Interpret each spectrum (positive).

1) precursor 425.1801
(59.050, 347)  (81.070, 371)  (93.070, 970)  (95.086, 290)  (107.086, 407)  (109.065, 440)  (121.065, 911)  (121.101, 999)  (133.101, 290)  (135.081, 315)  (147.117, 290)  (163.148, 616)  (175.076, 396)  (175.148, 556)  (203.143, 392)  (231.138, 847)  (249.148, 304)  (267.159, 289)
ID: Tentative composition C21H29O9+. RT 3.6 min.
Assigned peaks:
267.159 C15H23O4+
249.148 C15H21O3+
231.138 C15H19O2+
203.143 C14H19O+
175.148 C13H19+
175.076 C11H11O2+
163.148 C12H19+
147.117 C11H15+
135.081 C9H11O+
133.101 C10H13+
121.101 C9H13+
121.065 C8H9O+
109.065 C7H9O+
107.086 C8H11+
95.086 C7H11+
93.070 C7H9+
81.070 C6H9+
59.050 C3H7O+

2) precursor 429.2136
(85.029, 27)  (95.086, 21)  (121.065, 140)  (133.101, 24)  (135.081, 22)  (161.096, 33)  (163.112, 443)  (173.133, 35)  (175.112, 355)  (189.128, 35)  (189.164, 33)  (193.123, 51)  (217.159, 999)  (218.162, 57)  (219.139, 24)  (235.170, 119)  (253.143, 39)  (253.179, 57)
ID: Ion C21H33O9+, likely [M+H]+ of C21H32O9; structure open. RT 3.6 min.
Assigned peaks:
235.170 C15H23O2+
217.159 C15H21O+
193.123 C12H17O2+
175.112 C12H15O+
163.112 C11H15O+
121.065 C8H9O+

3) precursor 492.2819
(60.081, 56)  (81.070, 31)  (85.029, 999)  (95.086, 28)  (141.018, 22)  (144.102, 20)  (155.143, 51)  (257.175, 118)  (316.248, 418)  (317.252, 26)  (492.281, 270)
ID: Tentative composition C23H42NO10+. A better scan would help confirm this. RT 3.7 min.
Assigned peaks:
492.281 precursor
316.248 C17H34NO4+
257.175 C14H25O4+
155.143 C10H19O+
85.029 C4H5O2+

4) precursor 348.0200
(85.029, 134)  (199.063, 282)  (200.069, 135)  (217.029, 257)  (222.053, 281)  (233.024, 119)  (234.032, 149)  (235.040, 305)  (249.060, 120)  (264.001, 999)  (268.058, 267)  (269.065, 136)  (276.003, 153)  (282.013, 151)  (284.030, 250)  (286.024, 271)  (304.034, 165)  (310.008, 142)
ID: Fragments with one fitting formula: 85.029 C4H5O2+. Formula: undetermined. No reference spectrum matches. RT 3.7 min.

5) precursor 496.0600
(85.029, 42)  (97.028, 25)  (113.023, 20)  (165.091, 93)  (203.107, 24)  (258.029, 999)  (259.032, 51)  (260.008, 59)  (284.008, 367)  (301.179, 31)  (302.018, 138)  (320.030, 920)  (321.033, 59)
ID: Mass differences fit C6H8O6 to 320.030. Formula: undetermined. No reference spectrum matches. RT 3.7 min.

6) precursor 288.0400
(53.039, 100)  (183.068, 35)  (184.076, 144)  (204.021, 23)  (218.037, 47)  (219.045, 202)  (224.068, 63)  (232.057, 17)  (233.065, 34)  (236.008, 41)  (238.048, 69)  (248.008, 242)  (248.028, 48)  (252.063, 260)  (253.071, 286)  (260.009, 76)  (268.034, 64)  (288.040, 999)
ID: Mass differences fit HF to 268.034, C2H4 to 260.009, HCl to 252.063. Fragments with one fitting formula: 53.039 C4H5+. Formula candidates: C13H10ClF3NO+ 0.29. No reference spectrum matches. RT 3.7 min.

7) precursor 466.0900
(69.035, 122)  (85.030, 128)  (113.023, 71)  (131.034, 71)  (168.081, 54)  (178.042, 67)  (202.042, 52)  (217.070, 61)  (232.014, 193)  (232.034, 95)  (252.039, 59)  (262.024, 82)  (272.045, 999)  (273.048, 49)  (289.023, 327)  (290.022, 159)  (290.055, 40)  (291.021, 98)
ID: Fragments with one fitting formula: 113.023 C5H5O3+. Formula candidates: C20H21NO10P+ 0.14. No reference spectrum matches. RT 3.8 min.

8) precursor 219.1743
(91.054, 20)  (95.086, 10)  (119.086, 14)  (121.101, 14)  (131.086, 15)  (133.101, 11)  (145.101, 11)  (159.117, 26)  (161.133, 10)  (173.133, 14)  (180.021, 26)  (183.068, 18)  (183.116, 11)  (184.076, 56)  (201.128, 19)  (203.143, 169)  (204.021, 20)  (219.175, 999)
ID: Fragments with one fitting formula: 173.133 C13H17+, 161.133 C12H17+, 159.117 C12H15+, 145.101 C11H13+, 133.101 C10H13+, 131.086 C10H11+, 121.101 C9H13+, 119.086 C9H11+, 95.086 C7H11+, 91.054 C7H7+. Formula: undetermined. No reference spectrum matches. RT 3.8 min.

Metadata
Sample origin: Homo sapiens
Acquired on: Q Exactive
Study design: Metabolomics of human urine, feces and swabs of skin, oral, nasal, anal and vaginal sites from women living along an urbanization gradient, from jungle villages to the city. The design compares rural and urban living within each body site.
Clinical group: healthy
Method: C18 positive ESI, Q Exactive
Material: urine
Extract: methanol
Dataset: Amerindians UrbanizationGradient
Keywords: feces, urine, skin, urban
